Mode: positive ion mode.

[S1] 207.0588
189.0486 999 C10H9N2S+ loss of H2O
84.9597 391
70.9950 381 C3H3S+
146.0603 298 C9H8NO+ loss of CH3NS
119.0608 165 C7H7N2+ loss of C3H4OS
178.0326 146 C9H8NOS+ loss of CH3N
190.0509 135
120.0446 106 C7H6NO+ loss of C3H5NS
190.0320 67 C10H8NOS+ loss of NH3
125.9864 53
ID: Tentative composition C10H11N2OS+. Confidence 0.66. Observed at 13.3 min.

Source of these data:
Sample origin: Pseudomonas protegens
Instrument: maXis
Preparation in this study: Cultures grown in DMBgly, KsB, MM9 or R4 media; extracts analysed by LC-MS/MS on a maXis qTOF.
This injection: medium: DMBgly; strain: Pf5
Data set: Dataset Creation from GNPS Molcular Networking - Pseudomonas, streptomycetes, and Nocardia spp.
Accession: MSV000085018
